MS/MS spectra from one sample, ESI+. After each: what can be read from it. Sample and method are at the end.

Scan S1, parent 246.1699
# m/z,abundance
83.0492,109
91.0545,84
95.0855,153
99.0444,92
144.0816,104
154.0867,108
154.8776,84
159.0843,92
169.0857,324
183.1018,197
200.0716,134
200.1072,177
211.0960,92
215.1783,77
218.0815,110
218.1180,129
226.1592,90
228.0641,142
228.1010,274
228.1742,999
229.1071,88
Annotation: Ion formula probably C12H24NO4+. Retention time: 4.4 min.

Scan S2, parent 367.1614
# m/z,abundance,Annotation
99.0441,14,
162.1027,75,C9H12N3+
188.0820,246,C10H10N3O+
206.0927,10,
257.1175,13,
278.1498,91,C14H20N3O3+ loss of C2H3NO3
285.1119,14,
285.1484,10,
303.1228,20,
304.1283,22,
321.1346,13,
322.1397,999,C15H20N3O5+ loss of CH3NO
331.1184,16,
349.1311,19,
367.1618,574,C16H23N4O6+ precursor
Annotation: Ion formula probably C16H23N4O6+. Retention time: 4.3 min.

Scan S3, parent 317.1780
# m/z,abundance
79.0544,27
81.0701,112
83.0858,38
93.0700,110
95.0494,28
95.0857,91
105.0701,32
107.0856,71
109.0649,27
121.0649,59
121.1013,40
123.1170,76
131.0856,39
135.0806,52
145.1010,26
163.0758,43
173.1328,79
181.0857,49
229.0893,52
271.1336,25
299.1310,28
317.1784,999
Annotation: Fragments with one fitting formula: 173.1328 C13H17+, 145.1010 C11H13+, 131.0856 C10H11+, 123.1170 C9H15+, 121.1013 C9H13+, 109.0649 C7H9O+, 107.0856 C8H11+, 105.0701 C8H9+, 95.0857 C7H11+, 95.0494 C6H7O+, 93.0700 C7H9+, 83.0858 C6H11+, 81.0701 C6H9+, 79.0544 C6H7+. Candidate ion formulas, none certain: C16H29O4S+ (96% of fragment height). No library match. Retention time: 4.4 min.

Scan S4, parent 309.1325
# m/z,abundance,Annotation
119.0856,247,C9H11+
131.0859,241,C10H11+
145.1012,337,C11H13+
157.1016,229,C12H13+
159.1170,336,C12H15+
161.0965,264,C11H13O+
171.1170,273,C13H15+
173.0962,250,C12H13O+
175.1122,308,C12H15O+
187.1120,233,C13H15O+
189.0912,316,C12H13O2+
199.1119,263,C14H15O+
201.1279,267,C14H17O+
203.1071,387,C13H15O2+
217.1220,462,C14H17O2+ loss of C2H4O4
227.1063,367,C15H15O2+ loss of CH6O4
231.1000,222,
245.1169,683,C15H17O3+ loss of CH2O2 + H2O
263.1284,461,C15H19O4+ loss of CH2O2
273.1122,368,C16H17O4+ loss of 2 H2O
291.1244,705,
309.1342,999,C16H21O6+ precursor
Annotation: Composition C16H21O6+; not identified further. Retention time: 4.5 min.

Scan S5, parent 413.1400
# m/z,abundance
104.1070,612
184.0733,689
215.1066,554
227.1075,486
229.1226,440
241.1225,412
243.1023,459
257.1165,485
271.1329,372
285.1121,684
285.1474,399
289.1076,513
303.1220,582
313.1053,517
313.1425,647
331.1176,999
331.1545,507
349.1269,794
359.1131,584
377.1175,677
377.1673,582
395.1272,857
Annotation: Likely calcium adduct ion: CaC14H31NO8S+. A better scan would help confirm this. Retention time: 4.2 min.

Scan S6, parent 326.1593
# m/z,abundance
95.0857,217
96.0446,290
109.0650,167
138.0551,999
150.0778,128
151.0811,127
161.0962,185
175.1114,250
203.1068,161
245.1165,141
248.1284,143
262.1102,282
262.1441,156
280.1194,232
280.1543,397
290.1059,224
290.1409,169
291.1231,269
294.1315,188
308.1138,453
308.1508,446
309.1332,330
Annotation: Losses from the precursor: NH3 to 309.1332, H2O + NH3 to 291.1231, CH2O2 to 280.1543, CH2O2 + H2O to 262.1441. Fragments with one fitting formula: 138.0551 C7H8NO2+, 109.0650 C7H9O+, 96.0446 C5H6NO+, 95.0857 C7H11+. No confident formula. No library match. Retention time: 4.4 min.

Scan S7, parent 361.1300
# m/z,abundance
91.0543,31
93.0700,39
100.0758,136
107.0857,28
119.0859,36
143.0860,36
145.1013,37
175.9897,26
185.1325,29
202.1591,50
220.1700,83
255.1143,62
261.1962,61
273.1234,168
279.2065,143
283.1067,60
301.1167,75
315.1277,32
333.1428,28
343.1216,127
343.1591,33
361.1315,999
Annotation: Fragments with one fitting formula: 145.1013 C11H13+, 143.0860 C11H11+, 119.0859 C9H11+, 107.0857 C8H11+, 100.0758 C5H10NO+, 93.0700 C7H9+, 91.0543 C7H7+. Commonly read as 91.0543 (benzyl or tropylium), though other structures fit. No confident formula. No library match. Retention time: 4.4 min.

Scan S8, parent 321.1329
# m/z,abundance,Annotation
104.0262,700,C7H4O+•
145.1010,461,C11H13+
157.1011,452,C12H13+
169.1019,357,C13H13+
171.1176,388,C13H15+
173.0965,414,C12H13O+
187.1113,397,C13H15O+
191.1073,430,C12H15O2+
201.0907,420,C13H13O2+
215.1065,514,C14H15O2+
229.1216,633,C15H17O2+ loss of C2H4O4
257.0904,560,
257.1184,811,C16H17O3+ loss of CH2O2 + H2O
257.1523,583,
260.0914,375,
261.0881,941,
275.1012,797,
275.1303,554,
285.1143,415,
285.1493,459,
303.1276,999,
303.1619,714,
Annotation: Ion formula probably C17H21O6+. May be an in-source fragment. Retention time: 4.1 min.

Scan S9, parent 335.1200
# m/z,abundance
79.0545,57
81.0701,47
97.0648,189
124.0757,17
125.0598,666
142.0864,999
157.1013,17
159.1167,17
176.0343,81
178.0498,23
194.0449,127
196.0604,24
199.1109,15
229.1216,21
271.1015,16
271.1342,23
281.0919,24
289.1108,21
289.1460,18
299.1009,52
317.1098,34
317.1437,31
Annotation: Fragments with one fitting formula: 142.0864 C7H12NO2+, 125.0598 C7H9O2+, 97.0648 C6H9O+, 79.0545 C6H7+. Candidate ion formulas, none certain: C11H19N4O8+ (74% of fragment height). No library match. Retention time: 4.0 min.

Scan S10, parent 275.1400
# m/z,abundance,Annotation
145.1016,34,
157.1012,36,
187.1117,42,C13H15O+ loss of C2H4N2O2
197.0820,39,
200.0946,55,
201.1272,35,
205.0982,67,C11H13N2O2+ loss of C4H6O
212.1070,153,C14H14NO+ loss of CH5NO2
215.1068,37,
228.0895,308,C13H12N2O2+•
229.0987,345,
229.1332,80,C14H17N2O+ loss of CH2O2
230.1175,36,
231.1138,156,C13H15N2O2+ loss of C2H4O
231.1494,38,
239.1180,46,C15H15N2O+ loss of 2 H2O
240.1013,46,C15H14NO2+ loss of H2O + NH3
241.0973,33,
242.1050,555,C14H14N2O2+•
257.0900,70,
257.1288,999,C15H17N2O2+ loss of H2O
275.1386,978,C15H19N2O3+ precursor
Annotation: Likely formula C15H18N2O3 ([M+H]+, ion C15H19N2O3+). Retention time: 4.2 min.

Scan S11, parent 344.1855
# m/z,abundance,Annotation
84.0809,9,
86.0965,29,C5H12N+
109.0647,8,
148.1121,689,C10H14N+
199.1807,8,
243.1017,24,
245.1184,10,
262.1112,10,
263.0914,18,
263.1256,19,
281.1013,15,
281.1382,14,
291.0867,9,
291.1220,21,
309.0962,25,
309.1328,32,
326.1754,17,
327.1433,16,
344.1861,999,C20H26NO4+ precursor
Annotation: Ion formula probably C20H26NO4+. Retention time: 4.2 min.

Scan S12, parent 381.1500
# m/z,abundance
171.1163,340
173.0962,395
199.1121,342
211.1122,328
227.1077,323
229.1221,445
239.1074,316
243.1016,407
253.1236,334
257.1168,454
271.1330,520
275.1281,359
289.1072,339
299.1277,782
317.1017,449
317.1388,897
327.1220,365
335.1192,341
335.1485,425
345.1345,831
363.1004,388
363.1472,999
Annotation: Likely calcium adduct ion: CaC14H31NO6S+. Retention time: 4.2 min.

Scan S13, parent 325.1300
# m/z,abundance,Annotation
119.0856,274,C9H11+
145.1013,319,C11H13+
163.0758,285,C10H11O2+
171.1163,279,C13H15+
173.0961,378,C12H13O+
187.1120,451,C13H15O+
201.0913,368,C13H13O2+
205.1217,281,C13H17O2+
215.1069,657,C14H15O2+
217.1229,346,C14H17O2+
219.1015,439,C13H15O3+
233.1172,436,C14H17O3+ loss of C2H4O4
243.1018,415,C15H15O3+ loss of CH6O4
243.1382,312,
261.1118,820,C15H17O4+ loss of CH2O2 + H2O
261.1483,360,
279.1220,528,C15H19O5+ loss of CH2O2
289.1072,498,C16H17O5+ loss of 2 H2O
289.1436,379,
307.1175,547,C16H19O6+ loss of H2O
307.1564,316,
325.1276,999,C16H21O7+ precursor
Annotation: Likely formula C16H20O7 ([M+H]+, ion C16H21O7+). Retention time: 4.4 min.

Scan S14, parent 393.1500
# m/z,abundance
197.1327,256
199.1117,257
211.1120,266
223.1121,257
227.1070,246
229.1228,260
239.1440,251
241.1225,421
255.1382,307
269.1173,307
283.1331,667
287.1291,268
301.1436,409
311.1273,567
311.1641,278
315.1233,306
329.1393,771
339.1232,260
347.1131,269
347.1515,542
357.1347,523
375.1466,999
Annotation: Likely calcium adduct ion: CaC15H31NO6S+. Retention time: 4.4 min.

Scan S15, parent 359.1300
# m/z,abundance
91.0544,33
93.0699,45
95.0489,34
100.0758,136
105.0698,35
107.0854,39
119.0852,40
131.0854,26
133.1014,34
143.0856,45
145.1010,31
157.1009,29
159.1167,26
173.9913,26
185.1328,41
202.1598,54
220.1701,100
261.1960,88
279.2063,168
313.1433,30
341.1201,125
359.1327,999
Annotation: Losses from the precursor: H2O to 341.1201. Fragments with one fitting formula: 159.1167 C12H15+, 157.1009 C12H13+, 145.1010 C11H13+, 143.0856 C11H11+, 133.1014 C10H13+, 131.0854 C10H11+, 119.0852 C9H11+, 107.0854 C8H11+, 105.0698 C8H9+, 100.0758 C5H10NO+, 95.0489 C6H7O+, 93.0699 C7H9+, 91.0544 C7H7+. Commonly read as 91.0544 (benzyl or tropylium), though other structures fit. No confident formula. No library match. Retention time: 4.4 min.

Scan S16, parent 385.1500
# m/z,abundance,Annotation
161.0964,393,C11H13O+
171.1169,361,C13H15+
173.0963,370,C12H13O+
177.0914,364,C11H13O2+
187.1112,455,C13H15O+
203.1073,368,C13H15O2+
215.1077,393,C14H15O2+
217.1223,411,C14H17O2+
219.1010,395,C13H15O3+
229.1229,349,C15H17O2+
243.1014,456,C15H15O3+
257.1177,534,C16H17O3+
261.1114,422,C15H17O4+
275.0928,351,
275.1263,488,
285.1122,571,C17H17O4+
289.1074,353,C16H17O5+ loss of C2H8O4
303.1223,982,C17H19O5+ loss of CH6O4
321.1348,859,C17H21O6+ loss of CH2O2 + H2O
331.1181,605,C18H19O6+ loss of 3 H2O
349.1288,999,C18H21O7+ loss of 2 H2O
367.1359,634,
Annotation: Likely formula C18H24O9 ([M+H]+, ion C18H25O9+). Retention time: 4.1 min.

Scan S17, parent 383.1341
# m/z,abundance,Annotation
109.0650,396,C7H9O+
154.0860,390,
171.1158,465,
172.0974,563,
189.1238,875,
227.1072,429,C15H15O2+
229.1231,416,C15H17O2+
255.1378,440,
259.0963,435,C15H15O4+
273.1122,643,C16H17O4+
273.1445,393,
283.1324,450,
291.1231,391,C16H19O5+ loss of C2H4O4
301.1069,603,C17H17O5+ loss of CH6O4
301.1433,732,
319.1177,999,C17H19O6+ loss of CH2O2 + H2O
319.1548,755,
347.1137,537,C18H19O7+ loss of 2 H2O
347.1508,615,
365.1188,780,
365.1656,529,
383.1319,465,C18H23O9+ precursor
Annotation: Ion formula probably C18H23O9+. Retention time: 4.3 min.

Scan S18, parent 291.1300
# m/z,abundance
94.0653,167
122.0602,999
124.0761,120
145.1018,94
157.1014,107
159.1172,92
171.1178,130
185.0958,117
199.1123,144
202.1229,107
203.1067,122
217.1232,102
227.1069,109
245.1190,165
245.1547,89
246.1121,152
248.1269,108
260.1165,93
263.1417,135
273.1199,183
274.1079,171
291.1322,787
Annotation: Losses from the precursor: H2O to 273.1199. Fragments with one fitting formula: 124.0761 C7H10NO+, 122.0602 C7H8NO+, 94.0653 C6H8N+. Candidate ion formulas, none certain: C10H19N4O6+ (28% of fragment height). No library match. Retention time: 4.5 min.

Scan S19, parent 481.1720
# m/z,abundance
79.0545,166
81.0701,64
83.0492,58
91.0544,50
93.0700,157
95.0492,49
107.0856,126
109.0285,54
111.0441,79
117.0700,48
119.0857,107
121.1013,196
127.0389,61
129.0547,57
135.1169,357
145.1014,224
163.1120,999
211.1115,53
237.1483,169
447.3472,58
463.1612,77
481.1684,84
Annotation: Candidate ion formulas, none certain: C23H29O11+ (97% of fragment height). Top candidate: [M+H]+ of C23H28O11. If C23H29O11+: main product ions: 463.1612 C23H27O10+, 237.1483 C14H21O3+, 211.1115 C15H15O+, 163.1120 C11H15O+, 145.1014 C11H13+, 135.1169 C10H15+, 129.0547 C6H9O3+, 127.0389 C6H7O3+, 121.1013 C9H13+, 119.0857 C9H11+, 117.0700 C9H9+, 111.0441 C6H7O2+, 109.0285 C6H5O2+, 107.0856 C8H11+, 95.0492 C6H7O+, 93.0700 C7H9+, 91.0544 C7H7+, 83.0492 C5H7O+, 81.0701 C6H9+, 79.0545 C6H7+. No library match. Retention time: 4.3 min.

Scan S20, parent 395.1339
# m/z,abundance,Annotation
171.1169,472,C13H15+
183.1170,461,C14H15+
211.1484,999,C16H19+
215.1066,448,C14H15O2+
229.1224,453,C15H17O2+
241.1226,430,C16H17O2+
243.1012,425,C15H15O3+
257.1173,520,C16H17O3+
269.1167,438,C17H17O3+
285.1119,684,C17H17O4+
285.1479,443,
303.1223,517,C17H19O5+ loss of C2H4O4
313.1060,411,C18H17O5+ loss of CH6O4
313.1429,698,
331.1178,876,C18H19O6+ loss of CH2O2 + H2O
331.1537,672,
349.1257,610,
359.1082,512,
359.1523,580,
377.1183,911,
377.1712,637,
395.1353,825,C19H23O9+ precursor
Annotation: Likely formula C19H22O9 ([M+H]+, ion C19H23O9+). Retention time: 4.1 min.

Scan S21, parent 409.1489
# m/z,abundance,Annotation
173.0965,250,C12H13O+
201.0907,261,C13H13O2+
211.1124,287,C15H15O+
215.1064,259,C14H15O2+
239.1070,250,C16H15O2+
241.1233,253,C16H17O2+
253.1227,349,C17H17O2+
255.1383,319,C17H19O2+
271.1334,344,C17H19O3+
281.1176,342,C18H17O3+
285.1119,327,C17H17O4+
299.1276,538,C18H19O4+
303.1234,311,C17H19O5+
317.1395,349,C18H21O5+ loss of C2H4O4
327.1228,498,C19H19O5+ loss of CH6O4
327.1593,311,
345.1345,861,C19H21O6+ loss of CH2O2 + H2O
355.1169,296,C20H19O6+ loss of 3 H2O
363.1443,520,C19H23O7+ loss of CH2O2
373.1294,506,C20H21O7+ loss of 2 H2O
391.1383,890,C20H23O8+ loss of H2O
409.1483,999,C20H25O9+ precursor
Annotation: Tentatively Eurycomanone, C=C1C(O)C2(O)OCC34C(CC5C(C)=CC(=O)C(O)C5(C)C23)OC(=O)C(O)C14O or a related isomer (C20H24O9, [M+H]+). Retention time: 4.3 min.
Chance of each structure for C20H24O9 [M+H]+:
  Eurycomanone, C=C1C(O)C2(O)OCC34C(CC5C(C)=CC(=O)C(O)C5(C)C23)OC(=O)C(O)C14O: 0.16
  CC1C(=O)OC2C(O)C34C5CC(C(C)(C)C)C36CC(=O)OC6OC4(C(=O)O5)C12O: 0.07
  CC1=CC(=O)C(O)C2(C)C1CC1OC(=O)C(O)C3(O)C(C)C4(O)C(=O)OCC13C42: 0.04
  none of these: 0.73

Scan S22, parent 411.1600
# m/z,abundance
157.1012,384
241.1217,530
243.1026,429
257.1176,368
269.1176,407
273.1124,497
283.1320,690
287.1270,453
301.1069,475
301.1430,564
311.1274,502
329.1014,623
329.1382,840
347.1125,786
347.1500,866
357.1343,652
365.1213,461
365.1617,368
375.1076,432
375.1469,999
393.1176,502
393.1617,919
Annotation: Likely calcium adduct ion: CaC15H33NO7S+. Retention time: 4.1 min.

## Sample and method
Source given for the study: environmental samples
Acquired on: Q Exactive
Preparation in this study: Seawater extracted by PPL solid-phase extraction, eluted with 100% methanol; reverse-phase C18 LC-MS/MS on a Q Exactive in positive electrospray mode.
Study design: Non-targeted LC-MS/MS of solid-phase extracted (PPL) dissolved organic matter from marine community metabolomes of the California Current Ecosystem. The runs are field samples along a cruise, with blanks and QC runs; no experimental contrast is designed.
This injection: latitude and longitude as deposited: 34.85 N, 121.56 W; extract: PPL solid-phase extraction, methanol elution; material: seawater dissolved organic matter; method: C18 reverse phase, positive ESI, Q Exactive
Dataset: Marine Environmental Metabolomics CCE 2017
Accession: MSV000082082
